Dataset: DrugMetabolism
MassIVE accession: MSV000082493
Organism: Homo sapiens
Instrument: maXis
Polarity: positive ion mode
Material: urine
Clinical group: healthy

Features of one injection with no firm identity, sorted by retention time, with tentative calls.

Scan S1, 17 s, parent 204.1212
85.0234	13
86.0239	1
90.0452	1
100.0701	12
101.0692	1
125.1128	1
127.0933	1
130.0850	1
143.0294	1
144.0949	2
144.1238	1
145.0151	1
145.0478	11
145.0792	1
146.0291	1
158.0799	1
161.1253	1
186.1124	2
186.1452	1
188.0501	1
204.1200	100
Composition C9H18NO4+; not identified further.

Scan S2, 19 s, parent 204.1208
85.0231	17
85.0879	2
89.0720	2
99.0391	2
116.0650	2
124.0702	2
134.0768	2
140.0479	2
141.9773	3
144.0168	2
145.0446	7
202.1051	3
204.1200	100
Composition C9H18NO4+; not identified further. A better scan would help confirm this.

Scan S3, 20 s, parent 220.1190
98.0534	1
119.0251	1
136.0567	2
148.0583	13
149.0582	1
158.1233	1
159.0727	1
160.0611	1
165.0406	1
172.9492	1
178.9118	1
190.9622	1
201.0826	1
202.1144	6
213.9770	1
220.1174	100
Composition C10H14N5O+; not identified further. A better scan would help confirm this.

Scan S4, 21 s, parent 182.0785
119.0443	7
123.0393	18
136.0712	93 (C6H11NNaO+ (CH2O2 lost))
147.0400	7
159.9668	7
165.0524	100 (C7H10NaO3+ (NH3 lost))
166.0551	5
182.0790	76 (C7H13NNaO3+ (precursor))
Ion formula probably C7H13NNaO3+. A better scan would help confirm this. Confidence 0.84.

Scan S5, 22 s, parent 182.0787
107.0425	5
119.0447	6 (C6H8NaO+ (CH5NO2 lost))
136.0717	100 (C6H11NNaO+ (CH2O2 lost))
137.0759	4
154.9371	4
159.9678	9
165.0531	74 (C7H10NaO3+ (NH3 lost))
166.0553	9
177.9770	4
182.0799	51 (C7H13NNaO3+ (precursor))
Ion formula probably C7H13NNaO3+. A better scan would help confirm this. Confidence 0.81.

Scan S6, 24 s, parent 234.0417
119.0426	4
137.0561	53
138.0559	4 (C7H8NO2+ (CH4O3S lost))
217.0158	100 (C8H9O5S+ (NH3 lost))
218.0172	8
219.0130	5
234.0406	46 (C8H12NO5S+ (precursor))
Composition C8H12NO5S+; not identified further. A better scan would help confirm this. Confidence 0.96.

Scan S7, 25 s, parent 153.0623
94.0638	3 (C4H9NNa+ (CHNO2 lost))
136.0357	69 (C5H7NNaO2+ (NH3 lost))
153.0623	100 (C5H10N2NaO2+ (precursor))
Ion formula probably C5H10N2NaO2+. A better scan would help confirm this. Confidence 0.67.
Ranked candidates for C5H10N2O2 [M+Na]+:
- Cucurbitin, NC1(C(=O)O)CCNC1 0.14
- 3-oxobutylurea, CC(=O)CCNC(N)=O 0.03
- not listed 0.83

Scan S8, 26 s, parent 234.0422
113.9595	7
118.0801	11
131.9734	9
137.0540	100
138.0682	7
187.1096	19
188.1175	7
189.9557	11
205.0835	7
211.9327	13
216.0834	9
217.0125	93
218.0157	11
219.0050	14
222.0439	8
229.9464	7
Composition C8H12NO5S+; not identified further. A better scan would help confirm this. Much of the strong signal is not assigned to this ion.

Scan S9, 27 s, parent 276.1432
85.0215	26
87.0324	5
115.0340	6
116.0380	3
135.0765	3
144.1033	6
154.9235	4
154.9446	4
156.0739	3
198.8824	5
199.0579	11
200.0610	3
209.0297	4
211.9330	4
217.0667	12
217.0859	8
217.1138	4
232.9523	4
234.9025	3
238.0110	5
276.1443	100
Ion formula probably C12H22NO6+. A better scan would help confirm this.

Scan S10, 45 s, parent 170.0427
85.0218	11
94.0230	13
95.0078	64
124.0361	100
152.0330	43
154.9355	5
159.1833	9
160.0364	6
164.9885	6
Ion formula probably C7H8NO4+. A better scan would help confirm this.

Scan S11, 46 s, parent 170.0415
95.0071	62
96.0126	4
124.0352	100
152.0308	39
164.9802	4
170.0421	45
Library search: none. No confident formula. Losses from the precursor: H2O to 152.0308, CH2O2 to 124.0352.

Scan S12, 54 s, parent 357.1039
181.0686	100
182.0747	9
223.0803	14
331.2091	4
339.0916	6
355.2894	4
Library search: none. Tentative formulas, best first: C13H17N4O8+ (59% of fragment height). Losses from the precursor: C6H8O6 to 181.0686.

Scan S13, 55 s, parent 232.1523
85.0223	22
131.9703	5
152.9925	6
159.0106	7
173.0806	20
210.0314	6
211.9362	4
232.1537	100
Composition C11H22NO4+; not identified further. A better scan would help confirm this.

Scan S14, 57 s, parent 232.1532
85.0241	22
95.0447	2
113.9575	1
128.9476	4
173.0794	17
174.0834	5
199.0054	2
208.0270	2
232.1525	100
Composition C11H22NO4+; not identified further.

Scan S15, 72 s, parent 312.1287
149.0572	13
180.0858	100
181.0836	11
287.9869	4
[M+H]+ of C12H17N5O5; a weak lead is N2,N2-Dimethylguanosine, CN(C)c1nc2c(ncn2C2OC(CO)C(O)C2O)c(=O)[nH]1 or something close to it. Confidence 0.55.
Ranked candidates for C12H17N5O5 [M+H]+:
- N2,N2-Dimethylguanosine, CN(C)c1nc2c(ncn2C2OC(CO)C(O)C2O)c(=O)[nH]1 0.48
- not listed 0.52

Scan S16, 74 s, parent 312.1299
149.0564	13 (C4H9N2O4+)
163.0060	4
172.0652	4
180.0855	100
181.0903	14
183.1035	6
231.0585	5
312.1269	6 (C12H18N5O5+ (precursor))
[M+H]+ of C12H17N5O5; a weak lead is N2,N2-Dimethylguanosine, CN(C)c1nc2c(ncn2C2OC(CO)C(O)C2O)c(=O)[nH]1 or something close to it. Confidence 0.55.
Ranked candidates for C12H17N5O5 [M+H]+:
- N2,N2-Dimethylguanosine, CN(C)c1nc2c(ncn2C2OC(CO)C(O)C2O)c(=O)[nH]1 0.48
- not listed 0.52
